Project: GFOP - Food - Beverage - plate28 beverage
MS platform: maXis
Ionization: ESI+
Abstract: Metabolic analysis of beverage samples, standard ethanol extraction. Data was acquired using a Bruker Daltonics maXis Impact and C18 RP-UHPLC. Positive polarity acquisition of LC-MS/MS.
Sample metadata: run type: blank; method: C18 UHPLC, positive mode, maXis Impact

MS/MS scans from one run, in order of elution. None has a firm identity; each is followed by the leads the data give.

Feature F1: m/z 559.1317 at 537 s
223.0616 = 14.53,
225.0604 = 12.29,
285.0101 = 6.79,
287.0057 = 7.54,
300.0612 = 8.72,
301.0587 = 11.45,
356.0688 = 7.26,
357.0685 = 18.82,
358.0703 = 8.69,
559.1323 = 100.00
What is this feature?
Reads as siloxane background ion. A better scan would help confirm this.

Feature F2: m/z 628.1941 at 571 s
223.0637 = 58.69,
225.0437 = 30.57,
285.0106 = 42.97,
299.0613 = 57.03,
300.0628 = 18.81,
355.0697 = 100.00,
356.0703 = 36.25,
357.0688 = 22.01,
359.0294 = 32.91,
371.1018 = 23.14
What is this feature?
Reads as siloxane background ion.

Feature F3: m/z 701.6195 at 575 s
355.3001 = 7.90 <C25H39O+>,
384.3267 = 100.00 <C26H42NO+>,
385.3302 = 27.91,
401.3530 = 49.37 <C26H45N2O+>,
402.3567 = 14.34,
665.5989 = 29.17 <C44H77N2O2+ loss of 2 H2O>,
666.6007 = 14.07,
667.6008 = 4.31
Annotation?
Best ion formula, uncertain: C44H81N2O4+. Class: Fatty Acyls.
Candidates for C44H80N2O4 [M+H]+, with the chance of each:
CCCCCCC(O)CCCCCCCCCCC(=O)NCc1cccc(CNC(=O)CCCCCCCCCCC(O)CCCCCC)c1: 0.28
CCCCCCC(O)CCCCCCCCCCC(=O)NCc1ccc(CNC(=O)CCCCCCCCCCC(O)CCCCCC)cc1: 0.17
CCCCCCCC(O)CCCCCCCCCC(=O)NCc1cccc(CNC(=O)CCCCCCCCCC(O)CCCCCCC)c1: 0.03
none of these: 0.52

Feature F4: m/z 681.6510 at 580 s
100.1143 = 7.21,
364.3570 = 19.35 <C24H46NO+>,
381.3844 = 100.00 <C24H49N2O+>,
382.3875 = 37.40,
645.6288 = 82.62 <C42H81N2O2+ loss of 2 H2O>,
646.6293 = 35.40,
647.6390 = 9.33,
663.6395 = 7.42 <C42H83N2O3+ loss of H2O>,
664.6456 = 6.38,
681.6458 = 4.96 <precursor>
Annotation?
Tentatively CCCCCCC(O)CCCCCCCCCCC(=O)NCCCCCCNC(=O)CCCCCCCCCCC(O)CCCCCC or a related isomer (C42H84N2O4, [M+H]+). Class: Fatty Acyls.
Candidates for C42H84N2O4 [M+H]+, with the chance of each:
CCCCCCC(O)CCCCCCCCCCC(=O)NCCCCCCNC(=O)CCCCCCCCCCC(O)CCCCCC: 0.51
CCCCCCCCC(O)CCCCCCCCC(=O)NCCCCCCNC(=O)CCCCCCCCC(O)CCCCCCCC: 0.04
none of these: 0.45

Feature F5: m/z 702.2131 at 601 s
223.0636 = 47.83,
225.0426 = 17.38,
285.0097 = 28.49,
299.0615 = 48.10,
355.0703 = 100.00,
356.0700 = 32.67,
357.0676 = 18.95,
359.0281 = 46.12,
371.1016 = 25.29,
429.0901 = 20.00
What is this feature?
Reads as siloxane background ion.

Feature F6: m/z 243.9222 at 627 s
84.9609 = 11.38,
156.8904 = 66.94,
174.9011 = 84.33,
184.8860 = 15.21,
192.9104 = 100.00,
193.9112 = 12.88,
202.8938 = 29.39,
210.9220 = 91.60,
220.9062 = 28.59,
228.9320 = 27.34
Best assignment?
Reads as inorganic or metal-containing ion.

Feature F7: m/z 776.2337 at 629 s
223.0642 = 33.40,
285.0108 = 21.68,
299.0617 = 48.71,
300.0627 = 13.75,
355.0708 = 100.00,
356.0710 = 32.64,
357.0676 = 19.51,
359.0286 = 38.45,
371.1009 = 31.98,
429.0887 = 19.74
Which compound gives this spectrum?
Reads as siloxane background ion.

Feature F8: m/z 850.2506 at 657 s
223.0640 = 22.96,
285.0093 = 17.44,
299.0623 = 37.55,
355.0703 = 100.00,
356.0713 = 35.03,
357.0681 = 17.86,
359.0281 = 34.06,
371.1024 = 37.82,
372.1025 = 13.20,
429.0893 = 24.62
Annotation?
Reads as siloxane background ion.

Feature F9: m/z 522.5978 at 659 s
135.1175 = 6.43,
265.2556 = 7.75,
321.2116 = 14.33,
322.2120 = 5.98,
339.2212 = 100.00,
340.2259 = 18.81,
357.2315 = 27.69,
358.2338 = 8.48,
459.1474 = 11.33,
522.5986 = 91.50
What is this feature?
The ion is C36H76N+. A better scan would help confirm this. Some main peaks are unassigned, so the spectrum may be mixed.

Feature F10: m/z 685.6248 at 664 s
105.0696 = 11.91 <C8H9+>,
355.3010 = 8.01 <C25H39O+>,
384.3265 = 56.64 <C26H42NO+>,
385.3296 = 16.71,
386.3422 = 100.00 <C26H44NO+>,
387.3449 = 27.44,
401.3535 = 18.08 <C26H45N2O+>,
403.3685 = 18.74 <C26H47N2O+>,
667.6127 = 16.67 <C44H79N2O2+ loss of H2O>,
668.6172 = 8.54
What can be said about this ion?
Best ion formula, uncertain: C44H81N2O3+.
Candidates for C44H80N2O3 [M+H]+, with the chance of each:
CCCCCCCCCCCCCCCCCC(=O)NCc1cccc(CNC(=O)CCCCCCCCCCC(O)CCCCCC)c1: 0.26
none of these: 0.74

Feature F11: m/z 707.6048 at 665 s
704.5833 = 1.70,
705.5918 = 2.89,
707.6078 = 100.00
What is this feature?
Best ion formula, uncertain: C44H84ClN2S+. A better scan would help confirm this.

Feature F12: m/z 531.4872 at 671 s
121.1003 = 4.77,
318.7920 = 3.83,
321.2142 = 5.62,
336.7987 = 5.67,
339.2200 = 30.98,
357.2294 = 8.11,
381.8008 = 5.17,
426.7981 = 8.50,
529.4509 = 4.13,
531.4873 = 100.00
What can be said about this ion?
The ion is C32H64N2NaO2+. This ion alone may not settle the call.

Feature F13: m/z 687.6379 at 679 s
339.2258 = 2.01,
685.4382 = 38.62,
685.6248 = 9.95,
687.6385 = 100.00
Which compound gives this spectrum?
The ion is C42H84N2NaO3+. This ion alone may not settle the call.

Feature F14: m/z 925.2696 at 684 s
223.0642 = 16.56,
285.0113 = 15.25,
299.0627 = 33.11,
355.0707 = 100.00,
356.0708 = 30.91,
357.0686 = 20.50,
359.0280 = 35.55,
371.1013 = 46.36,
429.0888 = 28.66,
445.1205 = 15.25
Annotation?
Reads as siloxane background ion.

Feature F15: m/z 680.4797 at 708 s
439.2038 = 20.06 <C26H32O4P+>,
495.2674 = 89.94 <C30H40O4P+>,
496.2699 = 27.56,
551.3294 = 100.00 <C34H48O4P+>,
552.3325 = 37.45,
607.3909 = 85.84 <C38H56O4P+ loss of C4H11N>,
608.3963 = 42.53,
663.4550 = 70.12 <C42H64O4P+ loss of NH3>,
664.4584 = 22.58,
665.4559 = 10.12 <C41H64NO4P+•>
What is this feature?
Likely Tris(2,4-di-tert-butylphenyl)phosphate, CC(C)(C)c1ccc(OP(=O)(Oc2ccc(C(C)(C)C)cc2C(C)(C)C)Oc2ccc(C(C)(C)C)cc2C(C)(C)C)c(C(C)(C)C)c1 (C42H63O4P, [M+NH4]+). Class: Organic phosphoric acids and derivatives.
Candidates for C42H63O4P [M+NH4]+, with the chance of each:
Tris(2,4-di-tert-butylphenyl)phosphate, CC(C)(C)c1ccc(OP(=O)(Oc2ccc(C(C)(C)C)cc2C(C)(C)C)Oc2ccc(C(C)(C)C)cc2C(C)(C)C)c(C(C)(C)C)c1: 0.83
none of these: 0.17

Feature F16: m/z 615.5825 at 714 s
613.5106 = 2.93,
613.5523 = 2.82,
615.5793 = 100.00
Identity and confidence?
The ion is C38H76N2NaO2+. This ion alone may not settle the call.

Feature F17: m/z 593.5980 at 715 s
309.3271 = 14.94 <C20H41N2+>,
310.3124 = 100.00 <C20H40NO+>,
311.3123 = 21.72,
327.3366 = 24.39 <C20H43N2O+>,
328.3392 = 4.99,
593.5960 = 6.51 <precursor>
Best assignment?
[M+H]+ of C38H76N2O2; probably CCCCCCCCCCCCCCCCCC(=O)NCCNC(=O)CCCCCCCCCCCCCCCCC or a near isomer. Class: Fatty Acyls.
Candidates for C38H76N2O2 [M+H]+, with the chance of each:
CCCCCCCCCCCCCCCCCC(=O)NCCNC(=O)CCCCCCCCCCCCCCCCC: 0.75
none of these: 0.25

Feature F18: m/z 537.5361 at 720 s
281.2949 = 14.39 <C18H37N2+>,
282.2798 = 100.00 <C18H36NO+>,
283.2832 = 20.58,
299.3062 = 19.13 <C18H39N2O+>,
300.3099 = 4.30
Which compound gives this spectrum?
Tentatively N-[2-(hexadecanoylamino)ethyl]hexadecanamide, CCCCCCCCCCCCCCCC(=O)NCCNC(=O)CCCCCCCCCCCCCCC or a related isomer (C34H68N2O2, [M+H]+). Class: Fatty Acyls.
Candidates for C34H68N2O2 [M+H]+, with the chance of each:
N-[2-(hexadecanoylamino)ethyl]hexadecanamide, CCCCCCCCCCCCCCCC(=O)NCCNC(=O)CCCCCCCCCCCCCCC: 0.68
none of these: 0.32

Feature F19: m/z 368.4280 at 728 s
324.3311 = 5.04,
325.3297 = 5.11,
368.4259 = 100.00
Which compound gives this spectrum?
Best ion formula, uncertain: C25H54N+. A better scan would help confirm this.

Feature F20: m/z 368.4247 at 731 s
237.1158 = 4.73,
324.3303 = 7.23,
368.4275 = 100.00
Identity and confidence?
Best ion formula, uncertain: C25H54N+. A better scan would help confirm this.

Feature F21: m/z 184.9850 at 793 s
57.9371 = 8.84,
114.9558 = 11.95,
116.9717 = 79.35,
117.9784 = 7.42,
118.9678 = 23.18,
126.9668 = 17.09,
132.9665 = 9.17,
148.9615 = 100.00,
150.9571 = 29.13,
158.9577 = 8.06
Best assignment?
Reads as inorganic or metal-containing ion.
